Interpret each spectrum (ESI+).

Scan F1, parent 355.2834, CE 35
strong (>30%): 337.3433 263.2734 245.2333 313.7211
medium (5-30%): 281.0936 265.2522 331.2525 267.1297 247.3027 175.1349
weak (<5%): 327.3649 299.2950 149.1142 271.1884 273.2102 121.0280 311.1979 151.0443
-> Best ion formula, uncertain: C21H39O4+. Some main peaks are unassigned, so the spectrum may be mixed. RT 85.8 min.

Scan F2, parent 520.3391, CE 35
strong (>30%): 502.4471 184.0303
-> Best ion formula, uncertain: C26H51NO7P+. Some main peaks are unassigned, so the spectrum may be mixed. RT 83.9 min.

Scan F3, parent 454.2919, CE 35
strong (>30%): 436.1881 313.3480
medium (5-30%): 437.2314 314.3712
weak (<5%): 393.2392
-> Best ion formula, uncertain: C21H45NO7P+. Some main peaks are unassigned, so the spectrum may be mixed. RT 83.6 min.

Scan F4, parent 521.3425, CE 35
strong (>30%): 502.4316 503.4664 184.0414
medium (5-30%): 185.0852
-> Best ion formula, uncertain: C26H51NO7P+. The selected precursor is its M+1 isotope peak. The spectrum may be mixed. RT 83.9 min.

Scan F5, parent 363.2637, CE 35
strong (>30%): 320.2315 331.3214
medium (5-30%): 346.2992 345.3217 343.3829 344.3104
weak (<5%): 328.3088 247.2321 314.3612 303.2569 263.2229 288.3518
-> Best ion formula, uncertain: C21H35N2O3+. A better scan would help confirm this. RT 85.1 min.

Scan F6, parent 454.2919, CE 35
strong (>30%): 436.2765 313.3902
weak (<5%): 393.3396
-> Best ion formula, uncertain: C21H45NO7P+. A better scan would help confirm this. RT 84.0 min.

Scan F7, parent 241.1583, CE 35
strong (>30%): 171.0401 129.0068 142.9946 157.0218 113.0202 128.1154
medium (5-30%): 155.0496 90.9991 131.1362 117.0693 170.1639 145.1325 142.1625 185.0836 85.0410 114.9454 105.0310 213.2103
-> Fragments with one fitting formula: 117.0693 C9H9+. RT 83.1 min.

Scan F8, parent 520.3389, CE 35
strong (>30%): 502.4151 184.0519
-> Best ion formula, uncertain: C26H51NO7P+. A better scan would help confirm this. Some main peaks are unassigned, so the spectrum may be mixed. RT 83.9 min.

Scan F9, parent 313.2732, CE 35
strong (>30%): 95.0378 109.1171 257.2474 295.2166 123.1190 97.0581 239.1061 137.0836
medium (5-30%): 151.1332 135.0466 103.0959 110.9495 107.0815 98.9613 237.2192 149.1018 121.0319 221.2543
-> Best ion formula, uncertain: C19H37O3+. A better scan would help confirm this. Some main peaks are unassigned, so the spectrum may be mixed. RT 83.8 min.

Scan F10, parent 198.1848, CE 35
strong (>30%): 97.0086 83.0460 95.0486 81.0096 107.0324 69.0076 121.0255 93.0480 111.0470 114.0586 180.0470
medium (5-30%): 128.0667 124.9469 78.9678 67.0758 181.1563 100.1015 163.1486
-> Best ion formula, uncertain: C12H24NO+. Some main peaks are unassigned, so the spectrum may be mixed. RT 86.4 min.

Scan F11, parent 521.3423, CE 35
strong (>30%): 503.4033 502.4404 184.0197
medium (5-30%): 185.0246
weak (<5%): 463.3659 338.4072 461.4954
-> Best ion formula, uncertain: C26H51NO7P+. The selected precursor is its M+1 isotope peak. The spectrum may be mixed. RT 84.5 min.

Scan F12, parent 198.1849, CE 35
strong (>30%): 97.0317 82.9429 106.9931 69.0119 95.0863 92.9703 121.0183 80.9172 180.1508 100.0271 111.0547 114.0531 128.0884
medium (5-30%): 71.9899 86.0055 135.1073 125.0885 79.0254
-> Best ion formula, uncertain: C12H24NO+. Some main peaks are unassigned, so the spectrum may be mixed. RT 84.0 min.

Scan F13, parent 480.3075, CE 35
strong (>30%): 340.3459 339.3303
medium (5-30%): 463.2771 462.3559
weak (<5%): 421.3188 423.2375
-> Best ion formula, uncertain: C23H47NO7P+. A better scan would help confirm this. Some main peaks are unassigned, so the spectrum may be mixed. RT 84.7 min.

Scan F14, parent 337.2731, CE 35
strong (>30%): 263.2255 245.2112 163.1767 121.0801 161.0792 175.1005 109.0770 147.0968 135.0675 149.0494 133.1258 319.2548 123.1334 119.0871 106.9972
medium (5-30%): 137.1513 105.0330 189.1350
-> Best ion formula, uncertain: C21H37O3+. A better scan would help confirm this. Some main peaks are unassigned, so the spectrum may be mixed. RT 84.1 min.

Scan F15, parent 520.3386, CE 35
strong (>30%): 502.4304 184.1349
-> Best ion formula, uncertain: C26H51NO7P+. Some main peaks are unassigned, so the spectrum may be mixed. RT 83.3 min.

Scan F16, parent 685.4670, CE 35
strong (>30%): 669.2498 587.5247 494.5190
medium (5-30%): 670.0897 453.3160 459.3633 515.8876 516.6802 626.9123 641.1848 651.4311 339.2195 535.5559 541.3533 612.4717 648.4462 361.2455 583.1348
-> Best ion formula, uncertain: C41H65O8+. A better scan would help confirm this. Some main peaks are unassigned, so the spectrum may be mixed. RT 85.6 min.

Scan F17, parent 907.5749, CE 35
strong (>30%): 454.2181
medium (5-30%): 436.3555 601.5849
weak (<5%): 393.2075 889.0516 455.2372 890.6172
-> Best ion formula, uncertain: C42H89N2O14P2+. This ion alone may not settle the call. RT 83.8 min.

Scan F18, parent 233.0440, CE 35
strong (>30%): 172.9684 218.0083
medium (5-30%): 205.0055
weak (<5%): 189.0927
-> Reads as inorganic or metal-containing ion. A better scan would help confirm this. Estimated probability 0.78. RT 86.3 min.

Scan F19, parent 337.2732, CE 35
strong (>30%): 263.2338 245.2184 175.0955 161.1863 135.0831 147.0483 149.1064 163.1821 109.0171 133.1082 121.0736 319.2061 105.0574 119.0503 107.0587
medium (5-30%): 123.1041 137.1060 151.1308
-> Best ion formula, uncertain: C21H37O3+. A better scan would help confirm this. Some main peaks are unassigned, so the spectrum may be mixed. RT 83.5 min.

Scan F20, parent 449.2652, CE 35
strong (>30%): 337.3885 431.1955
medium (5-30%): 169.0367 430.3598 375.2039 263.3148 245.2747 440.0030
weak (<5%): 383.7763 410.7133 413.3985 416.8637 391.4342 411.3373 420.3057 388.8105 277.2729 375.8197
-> Best ion formula, uncertain: C22H42O7P+. A better scan would help confirm this. Some main peaks are unassigned, so the spectrum may be mixed. RT 84.9 min.

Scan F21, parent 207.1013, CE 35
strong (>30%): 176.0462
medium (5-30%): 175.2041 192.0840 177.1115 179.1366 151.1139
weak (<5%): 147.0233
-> Best ion formula, uncertain: C12H15O3+. RT 86.2 min.

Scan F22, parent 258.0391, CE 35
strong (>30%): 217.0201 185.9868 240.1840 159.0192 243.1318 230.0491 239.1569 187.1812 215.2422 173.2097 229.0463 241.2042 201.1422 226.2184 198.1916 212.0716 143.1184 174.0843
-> No confident match or formula. The spectrum may be mixed. RT 85.9 min.

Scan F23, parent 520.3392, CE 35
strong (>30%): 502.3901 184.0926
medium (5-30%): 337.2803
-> Best ion formula, uncertain: C26H51NO7P+. A better scan would help confirm this. Some main peaks are unassigned, so the spectrum may be mixed. RT 84.4 min.

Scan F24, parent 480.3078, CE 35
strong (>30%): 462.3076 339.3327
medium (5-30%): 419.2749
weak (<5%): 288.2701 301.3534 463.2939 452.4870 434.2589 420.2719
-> Ion formula C23H47NO7P+; adduct and structure open. A better scan would help confirm this. Some main peaks are unassigned, so the spectrum may be mixed. The spectrum may be mixed. RT 86.4 min.

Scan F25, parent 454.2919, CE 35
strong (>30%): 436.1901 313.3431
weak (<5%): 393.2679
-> Best ion formula, uncertain: C21H45NO7P+. Some main peaks are unassigned, so the spectrum may be mixed. RT 84.0 min.

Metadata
Listed for the study as a whole: Petroselinum crispum, blank sample
Mass spectrometer: LTQ-FT (Thermo Fisher Scientific)
This injection: organism: Petroselinum crispum; treatment: cultivation shelf grown; cultivar: Paramount; tissue: root
Data set: LC-MS analysis of parsley
Repository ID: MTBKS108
